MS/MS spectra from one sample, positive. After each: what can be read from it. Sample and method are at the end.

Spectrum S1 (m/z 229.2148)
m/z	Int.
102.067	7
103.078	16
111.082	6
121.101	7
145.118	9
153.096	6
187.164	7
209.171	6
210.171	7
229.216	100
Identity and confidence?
Ion formula C14H29O2+; adduct and structure open. This scan alone may not settle the call. tR 7.0 min.

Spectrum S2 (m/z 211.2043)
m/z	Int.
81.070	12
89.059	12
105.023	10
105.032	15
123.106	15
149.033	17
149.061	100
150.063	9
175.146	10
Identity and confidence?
Ion formula C14H27O+; adduct and structure open. This scan alone may not settle the call. Some main peaks are unassigned, so the spectrum may be mixed. tR 7.0 min.

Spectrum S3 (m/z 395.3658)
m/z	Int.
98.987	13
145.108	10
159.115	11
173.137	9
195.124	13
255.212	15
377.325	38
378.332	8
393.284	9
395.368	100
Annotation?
Best ion formula, uncertain: C29H47+. This scan alone may not settle the call. tR 7.0 min.

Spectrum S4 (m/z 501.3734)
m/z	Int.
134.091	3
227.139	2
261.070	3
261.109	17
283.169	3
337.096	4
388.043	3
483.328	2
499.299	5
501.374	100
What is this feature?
Best ion formula, uncertain: C26H54NaO7+. Another ion of the same compound would help confirm this. tR 7.0 min.

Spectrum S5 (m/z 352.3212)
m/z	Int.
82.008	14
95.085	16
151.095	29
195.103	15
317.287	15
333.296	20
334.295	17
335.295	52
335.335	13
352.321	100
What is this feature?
Best ion formula, uncertain: C22H42NO2+. tR 7.0 min.

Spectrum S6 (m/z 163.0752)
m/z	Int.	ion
104.992	7
105.008	3
105.033	44	C7H5O+ (C3H6O lost)
163.076	100	precursor
What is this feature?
Ion C10H11O2+, likely [M+H]+ of C10H10O2; structure open. tR 7.0 min.
Ranked candidates for C10H10O2 [M+H]+: Allyl benzoate, C=CCOC(=O)c1ccccc1, p=25%; Benzoylacetone, CC(=O)CC(=O)c1ccccc1, p=11%; 1-(7-methoxycyclohepta-1,3,4,6-tetraen-1-yl)ethanone, COC1=CC=C=CC=C1C(C)=O, p=5%; something else, p=59%

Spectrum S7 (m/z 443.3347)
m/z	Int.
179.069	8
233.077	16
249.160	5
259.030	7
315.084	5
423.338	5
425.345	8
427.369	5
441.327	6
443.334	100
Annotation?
Best ion formula, uncertain: C23H48NaO6+. Another ion of the same compound would help confirm this. tR 7.0 min.

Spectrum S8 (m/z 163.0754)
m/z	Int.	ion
105.033	27	C7H5O+ (C3H6O lost)
106.039	8
163.076	100	precursor
Which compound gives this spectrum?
[M+H]+ of C10H10O2; best candidate, uncertain: Benzoylacetone, CC(=O)CC(=O)c1ccccc1. tR 7.1 min.
Ranked candidates for C10H10O2 [M+H]+: Benzoylacetone, CC(=O)CC(=O)c1ccccc1, p=50%; Allyl benzoate, C=CCOC(=O)c1ccccc1, p=14%; something else, p=36%

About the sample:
Organism: Homo sapiens
MS platform: maXis
This injection: method: reverse phase C18, positive ESI, maXis II; clinical group: deceased; extract: 80% methanol; material: skin swab; treatment: decomposition of donor body outdoors
Title: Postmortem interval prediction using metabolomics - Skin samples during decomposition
